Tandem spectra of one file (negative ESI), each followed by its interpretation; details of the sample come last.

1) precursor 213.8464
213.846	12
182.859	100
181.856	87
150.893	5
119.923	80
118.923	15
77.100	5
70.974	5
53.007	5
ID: Reads as inorganic or metal-containing ion. Estimated probability 0.80. The spectrum may be mixed. RT 1947 s. CE 21.5.

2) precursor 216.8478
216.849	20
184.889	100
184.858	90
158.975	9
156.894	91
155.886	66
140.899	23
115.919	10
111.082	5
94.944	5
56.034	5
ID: Reads as inorganic or metal-containing ion. Estimated probability 0.80. The spectrum may be mixed. RT 1947 s. CE 21.5.

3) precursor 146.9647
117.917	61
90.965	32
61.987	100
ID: Reads as inorganic or metal-containing ion. A better scan would help confirm this. Estimated probability 0.78. The spectrum may be mixed. RT 1947 s. CE 21.5.

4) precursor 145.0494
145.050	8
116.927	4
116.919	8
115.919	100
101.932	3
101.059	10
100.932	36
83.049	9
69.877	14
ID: Reads as inorganic or metal-containing ion. Estimated probability 0.80. The spectrum may be mixed. RT 1948 s. CE 21.5.

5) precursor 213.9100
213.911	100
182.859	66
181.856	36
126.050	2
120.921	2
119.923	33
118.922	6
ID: Reads as inorganic or metal-containing ion. Estimated probability 0.80. RT 1948 s. CE 21.5.

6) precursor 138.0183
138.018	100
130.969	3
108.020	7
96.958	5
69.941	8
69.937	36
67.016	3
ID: Reads as inorganic or metal-containing ion. Estimated probability 0.80. RT 1948 s. CE 21.5.

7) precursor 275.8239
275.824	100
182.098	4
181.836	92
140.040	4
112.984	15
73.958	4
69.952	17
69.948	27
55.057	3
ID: Reads as inorganic or metal-containing ion. A better scan would help confirm this. Estimated probability 0.78. RT 1948 s. CE 21.5.

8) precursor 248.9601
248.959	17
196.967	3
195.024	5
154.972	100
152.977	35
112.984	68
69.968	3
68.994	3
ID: Reads as inorganic or metal-containing ion. Estimated probability 0.80. RT 1949 s. CE 21.5.

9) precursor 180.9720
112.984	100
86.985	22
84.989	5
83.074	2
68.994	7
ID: Reads as inorganic or metal-containing ion. Estimated probability 0.80. RT 1949 s. CE 21.5.

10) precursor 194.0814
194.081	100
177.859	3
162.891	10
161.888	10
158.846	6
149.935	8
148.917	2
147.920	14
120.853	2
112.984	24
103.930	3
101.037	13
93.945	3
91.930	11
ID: Reads as inorganic or metal-containing ion. A better scan would help confirm this. Estimated probability 0.78. The spectrum may be mixed. RT 1949 s. CE 21.5.

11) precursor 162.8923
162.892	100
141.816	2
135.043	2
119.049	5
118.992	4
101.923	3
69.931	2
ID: Reads as inorganic or metal-containing ion. A better scan would help confirm this. Estimated probability 0.78. RT 1950 s. CE 21.5.

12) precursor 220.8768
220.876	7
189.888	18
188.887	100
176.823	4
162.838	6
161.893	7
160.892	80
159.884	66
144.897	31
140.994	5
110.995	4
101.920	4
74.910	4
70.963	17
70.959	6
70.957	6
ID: Reads as inorganic or metal-containing ion. Estimated probability 0.80. RT 1952 s. CE 21.5.

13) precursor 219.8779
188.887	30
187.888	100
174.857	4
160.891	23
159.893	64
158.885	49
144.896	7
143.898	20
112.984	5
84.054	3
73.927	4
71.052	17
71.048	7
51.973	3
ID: Reads as inorganic or metal-containing ion. Estimated probability 0.80. RT 1952 s. CE 21.5.

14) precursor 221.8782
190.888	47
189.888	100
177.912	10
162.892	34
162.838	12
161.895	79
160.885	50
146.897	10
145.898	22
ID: Reads as inorganic or metal-containing ion. Estimated probability 0.80. RT 1952 s. CE 21.5.

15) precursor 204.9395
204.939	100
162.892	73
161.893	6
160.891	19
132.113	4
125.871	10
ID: Reads as inorganic or metal-containing ion. A better scan would help confirm this. Estimated probability 0.78. RT 1952 s. CE 21.5.

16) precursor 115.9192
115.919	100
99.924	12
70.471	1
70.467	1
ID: Reads as inorganic or metal-containing ion. A better scan would help confirm this. Estimated probability 0.78. RT 1953 s. CE 21.5.

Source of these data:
Source: Solanum lycopersicum
Acquired on: Thermo Q Exactive Plus Orbitrap
Sample: extract: isopropanol/chloroform/methanol lipid extraction; treatment: control (no waterlogging); strain: Moneymaker; method: C30 reversed phase, negative mode; material: roots; chromatography: Reversed phase; Thermo Accucore C30 (150 x 2.1mm,2.6um)
Title: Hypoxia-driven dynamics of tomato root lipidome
